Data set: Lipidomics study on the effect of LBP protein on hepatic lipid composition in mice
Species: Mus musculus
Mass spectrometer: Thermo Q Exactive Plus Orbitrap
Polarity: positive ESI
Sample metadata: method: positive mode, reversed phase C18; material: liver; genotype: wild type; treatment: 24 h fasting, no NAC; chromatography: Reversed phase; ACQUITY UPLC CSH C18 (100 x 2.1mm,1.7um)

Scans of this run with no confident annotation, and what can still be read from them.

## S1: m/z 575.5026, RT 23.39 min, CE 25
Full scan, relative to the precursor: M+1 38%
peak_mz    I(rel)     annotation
575.5024   100        C37H67O4+ (precursor)
95.0857    24         C7H11+
81.0705    21         C6H9+
109.1012   15         C8H13+
85.1016    10         C6H13+
263.2360   10
123.1166   9          C9H15+
83.0861    9          C6H11+
301.2099   8
97.1013    7          C7H13+
245.2251   6
239.2381   5          C16H31O+
165.1624   5
313.2710   5
-> Likely formula C37H68O5 ([M+H-H2O]+, ion C37H67O4+). Class: Glycerolipids.

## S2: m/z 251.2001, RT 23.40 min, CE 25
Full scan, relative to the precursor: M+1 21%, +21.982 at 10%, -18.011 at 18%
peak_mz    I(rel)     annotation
251.2005   100        C16H27O2+ (precursor)
233.1893   43
121.1010   40         C9H13+
95.0855    39         C7H11+
215.1794   37         C16H23+ (loss of 2 H2O)
81.0703    29         C6H9+
135.1165   26         C10H15+
135.0805   21         C9H11O+
107.0857   19         C8H11+
119.0855   19         C9H11+
127.1117   18         C8H15O+
133.1008   18         C10H13+
109.1011   17         C8H13+
149.0954   16
-> The ion is C16H27O2+.

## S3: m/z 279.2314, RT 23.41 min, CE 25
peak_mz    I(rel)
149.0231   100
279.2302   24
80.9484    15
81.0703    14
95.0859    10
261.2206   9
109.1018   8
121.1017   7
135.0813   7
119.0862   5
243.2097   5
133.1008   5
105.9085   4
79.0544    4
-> The ion is C18H31O2+. The spectrum may be mixed.

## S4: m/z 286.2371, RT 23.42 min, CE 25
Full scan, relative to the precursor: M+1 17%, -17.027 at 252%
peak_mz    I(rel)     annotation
251.2001   100        C16H27O2+ (loss of H2O + NH3)
269.2110   67         C16H29O3+ (loss of NH3)
228.8804   19
141.1277   18         C9H17O+
233.1890   18
155.1429   17         C10H19O+
223.2048   15
95.0859    12         C7H11+
126.1176   11
260.7198   11
118.1053   11
-> Likely formula C16H28O3 ([M+NH4]+, ion C16H32NO3+).

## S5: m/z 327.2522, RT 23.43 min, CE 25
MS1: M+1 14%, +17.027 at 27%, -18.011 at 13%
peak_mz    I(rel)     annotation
327.2536   100        C19H35O4+ (precursor)
89.0602    41
95.0860    34         C7H11+
81.0705    34         C6H9+
98.9848    32
109.1013   27         C8H13+
217.1948   27         C16H25+
271.2285   26         C16H31O3+ (loss of C3H4O)
111.1163   20         C8H15+
137.1312   20
97.1017    20         C7H13+
133.0861   19
301.2403   19
154.0024   18
-> Tentative composition C19H35O4+.

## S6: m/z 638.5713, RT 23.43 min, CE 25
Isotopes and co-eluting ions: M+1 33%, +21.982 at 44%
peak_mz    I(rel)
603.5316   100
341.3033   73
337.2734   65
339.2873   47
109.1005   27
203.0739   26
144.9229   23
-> The ion is C39H76NO5+. This scan alone may not settle the call.

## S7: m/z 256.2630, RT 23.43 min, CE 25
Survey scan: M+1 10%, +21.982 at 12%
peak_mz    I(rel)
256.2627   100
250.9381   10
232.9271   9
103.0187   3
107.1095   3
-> Tentative composition C16H34NO+.

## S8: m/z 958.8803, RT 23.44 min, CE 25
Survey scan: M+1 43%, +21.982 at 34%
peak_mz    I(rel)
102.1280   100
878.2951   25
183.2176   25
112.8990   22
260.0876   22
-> Tentative composition C61H116NO6+. This scan alone may not settle the call.

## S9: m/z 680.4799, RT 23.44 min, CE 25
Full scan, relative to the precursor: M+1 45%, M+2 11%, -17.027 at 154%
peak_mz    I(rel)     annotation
551.3287   100        C34H48O4P+
607.3906   85         C38H56O4P+ (loss of C4H11N)
495.2668   83         C30H40O4P+
663.4576   48         C42H64O4P+ (loss of NH3)
301.2318   22
246.2733   8
310.7711   7
309.1715   7
-> [M+NH4]+ of C42H63O4P; probably Tris(2,4-di-tert-butylphenyl)phosphate, CC(C)(C)c1ccc(OP(=O)(Oc2ccc(C(C)(C)C)cc2C(C)(C)C)Oc2ccc(C(C)(C)C)cc2C(C)(C)C)c(C(C)(C)C)c1 or a near isomer. Class: Organic phosphoric acids and derivatives.
Chance of each structure for C42H63O4P [M+NH4]+: Tris(2,4-di-tert-butylphenyl)phosphate, CC(C)(C)c1ccc(OP(=O)(Oc2ccc(C(C)(C)C)cc2C(C)(C)C)Oc2ccc(C(C)(C)C)cc2C(C)(C)C)c(C(C)(C)C)c1, p=0.36; tris(3,5-ditert-butylphenyl) phosphate, CC(C)(C)c1cc(OP(=O)(Oc2cc(C(C)(C)C)cc(C(C)(C)C)c2)Oc2cc(C(C)(C)C)cc(C(C)(C)C)c2)cc(C(C)(C)C)c1, p=0.04; something else, p=0.60

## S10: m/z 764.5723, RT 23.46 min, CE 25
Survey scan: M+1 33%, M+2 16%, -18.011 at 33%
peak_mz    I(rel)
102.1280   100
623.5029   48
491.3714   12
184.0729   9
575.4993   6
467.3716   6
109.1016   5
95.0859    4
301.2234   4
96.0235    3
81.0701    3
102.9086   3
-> Low-mass fragments fit 109.1016 C8H13+, 102.1280 C6H16N+.

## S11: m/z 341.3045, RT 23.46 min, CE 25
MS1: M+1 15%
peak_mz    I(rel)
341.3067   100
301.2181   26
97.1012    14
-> The ion is C21H41O3+. This scan alone may not settle the call.

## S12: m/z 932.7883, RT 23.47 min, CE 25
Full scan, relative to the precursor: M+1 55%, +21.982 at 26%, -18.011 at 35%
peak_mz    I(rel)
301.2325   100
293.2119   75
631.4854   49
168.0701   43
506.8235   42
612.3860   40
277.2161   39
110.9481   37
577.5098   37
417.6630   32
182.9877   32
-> Tentative composition C57H106NO8+. The call may need more than this one scan.

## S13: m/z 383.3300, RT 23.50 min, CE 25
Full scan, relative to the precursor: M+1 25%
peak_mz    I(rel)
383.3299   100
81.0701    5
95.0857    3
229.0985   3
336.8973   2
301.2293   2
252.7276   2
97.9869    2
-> Tentative composition C27H43O+.

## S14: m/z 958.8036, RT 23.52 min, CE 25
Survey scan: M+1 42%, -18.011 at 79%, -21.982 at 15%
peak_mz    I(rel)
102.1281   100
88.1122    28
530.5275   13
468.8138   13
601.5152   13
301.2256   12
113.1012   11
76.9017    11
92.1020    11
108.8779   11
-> Low-mass fragments fit 102.1281 C6H16N+, 88.1122 C5H14N+.

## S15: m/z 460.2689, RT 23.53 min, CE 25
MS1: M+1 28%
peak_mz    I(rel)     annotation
119.0855   100        C9H11+
135.0802   21         C9H11O+
301.2297   19
425.3249   12
313.2709   7
246.0282   6
416.1998   6
77.9093    5
86.0426    5
-> Tentative composition C26H38NO6+. This scan alone may not settle the call.

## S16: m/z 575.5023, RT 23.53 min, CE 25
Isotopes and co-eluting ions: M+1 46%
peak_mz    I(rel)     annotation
575.5017   100        C37H67O4+ (precursor)
95.0861    23         C7H11+
81.0702    17         C6H9+
109.1012   15         C8H13+
123.1169   9          C9H15+
83.0858    9          C6H11+
97.1017    9          C7H13+
85.1015    7          C6H13+
263.2355   6
231.2509   5
560.1517   5
239.2364   5          C16H31O+
380.6671   4
144.9003   4
-> Likely formula C37H68O5 ([M+H-H2O]+, ion C37H67O4+). Class: Glycerolipids.

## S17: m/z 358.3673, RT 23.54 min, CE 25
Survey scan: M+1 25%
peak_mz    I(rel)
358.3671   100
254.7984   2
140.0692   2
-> Tentative composition C22H48NO2+. This scan alone may not settle the call.

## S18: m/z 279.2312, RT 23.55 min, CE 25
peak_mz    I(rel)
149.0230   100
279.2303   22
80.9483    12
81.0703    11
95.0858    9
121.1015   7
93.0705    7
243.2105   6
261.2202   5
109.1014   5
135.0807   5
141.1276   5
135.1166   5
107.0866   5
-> The ion is C18H31O2+. The spectrum may be mixed.

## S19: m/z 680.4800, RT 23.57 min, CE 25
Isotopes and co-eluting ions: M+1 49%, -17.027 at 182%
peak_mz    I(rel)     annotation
551.3287   100        C34H48O4P+
495.2654   92         C30H40O4P+
607.3876   91
663.4526   53         C42H64O4P+ (loss of NH3)
439.1909   11
301.2309   10
110.9568   10
279.8063   10
228.8802   10
513.7677   10
136.9218   7
-> [M+NH4]+ of C42H63O4P; probably Tris(2,4-di-tert-butylphenyl)phosphate, CC(C)(C)c1ccc(OP(=O)(Oc2ccc(C(C)(C)C)cc2C(C)(C)C)Oc2ccc(C(C)(C)C)cc2C(C)(C)C)c(C(C)(C)C)c1 or a near isomer. Class: Organic phosphoric acids and derivatives.
Chance of each structure for C42H63O4P [M+NH4]+: Tris(2,4-di-tert-butylphenyl)phosphate, CC(C)(C)c1ccc(OP(=O)(Oc2ccc(C(C)(C)C)cc2C(C)(C)C)Oc2ccc(C(C)(C)C)cc2C(C)(C)C)c(C(C)(C)C)c1, p=0.36; tris(3,5-ditert-butylphenyl) phosphate, CC(C)(C)c1cc(OP(=O)(Oc2cc(C(C)(C)C)cc(C(C)(C)C)c2)Oc2cc(C(C)(C)C)cc(C(C)(C)C)c2)cc(C(C)(C)C)c1, p=0.04; something else, p=0.60

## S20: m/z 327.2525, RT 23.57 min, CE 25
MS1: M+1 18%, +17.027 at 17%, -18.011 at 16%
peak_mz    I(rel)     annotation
327.2537   100        C19H35O4+ (precursor)
95.0857    51         C7H11+
301.2354   48
109.1011   40         C8H13+
89.0600    31
97.1016    30         C7H13+
271.2251   27
133.0858   25
217.1946   24         C16H25+
98.9849    22
81.0701    20         C6H9+
123.1163   18         C9H15+
129.0546   17         C6H9O3+
142.9503   16
-> Tentative composition C19H35O4+.

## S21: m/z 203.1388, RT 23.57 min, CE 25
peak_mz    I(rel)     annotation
203.1390   100        C9H19N2O3+ (precursor)
144.0655   11         C6H10NO3+ (loss of C3H9N)
98.0599    10         C5H8NO+
-> Likely formula C9H18N2O3 ([M+H]+, ion C9H19N2O3+).

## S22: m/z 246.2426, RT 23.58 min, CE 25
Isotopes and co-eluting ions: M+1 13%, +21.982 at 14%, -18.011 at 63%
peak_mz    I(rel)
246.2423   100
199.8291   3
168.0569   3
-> The ion is C14H32NO2+. This scan alone may not settle the call.

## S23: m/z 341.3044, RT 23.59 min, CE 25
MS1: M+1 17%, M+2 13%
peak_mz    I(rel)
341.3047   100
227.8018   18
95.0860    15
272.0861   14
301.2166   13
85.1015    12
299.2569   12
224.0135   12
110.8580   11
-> Tentative composition C21H41O3+.

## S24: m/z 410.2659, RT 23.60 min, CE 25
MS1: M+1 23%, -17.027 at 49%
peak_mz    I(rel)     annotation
155.0098   100        C3H8O5P+
239.2364   22         C16H31O+
301.2337   19
230.8465   14
75.0406    12
-> Tentative composition C19H41NO6P+.

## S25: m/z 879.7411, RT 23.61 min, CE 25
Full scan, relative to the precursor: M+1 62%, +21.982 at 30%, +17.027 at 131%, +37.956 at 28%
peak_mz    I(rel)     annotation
879.7385   100        C55H100NaO6+ (precursor)
578.5182   7
623.4999   6          C39H68NaO4+
597.4895   6          C39H65O4+
577.5165   5          C35H70NaO4+
580.5347   5
606.5581   5
599.4985   4
575.5037   4
579.5298   3
301.2346   3
601.5199   3
95.0860    3          C7H11+
605.5497   2
-> The ion is C55H100NaO6+. Class: Glycerolipids. This scan alone may not settle the call.

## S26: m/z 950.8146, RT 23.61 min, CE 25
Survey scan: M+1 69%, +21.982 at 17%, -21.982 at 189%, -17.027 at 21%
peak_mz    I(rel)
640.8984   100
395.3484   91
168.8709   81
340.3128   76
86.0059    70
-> Tentative composition C61H108NO6+.

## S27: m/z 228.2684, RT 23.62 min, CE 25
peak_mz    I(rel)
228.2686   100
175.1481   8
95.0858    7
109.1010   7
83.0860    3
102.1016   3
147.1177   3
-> The ion is C15H34N+. This scan alone may not settle the call. The spectrum may be mixed.

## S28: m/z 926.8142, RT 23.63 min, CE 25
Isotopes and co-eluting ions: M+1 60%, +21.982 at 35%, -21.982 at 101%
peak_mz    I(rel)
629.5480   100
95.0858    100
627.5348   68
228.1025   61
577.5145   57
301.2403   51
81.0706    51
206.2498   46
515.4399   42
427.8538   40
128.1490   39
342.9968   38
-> The ion is C59H108NO6+.

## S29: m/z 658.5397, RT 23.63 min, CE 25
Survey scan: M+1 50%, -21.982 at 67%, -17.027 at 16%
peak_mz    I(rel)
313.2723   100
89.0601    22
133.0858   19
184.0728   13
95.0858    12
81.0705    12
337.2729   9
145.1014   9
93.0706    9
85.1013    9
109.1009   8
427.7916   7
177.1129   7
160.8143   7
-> The ion is C41H72NO5+. This scan alone may not settle the call.
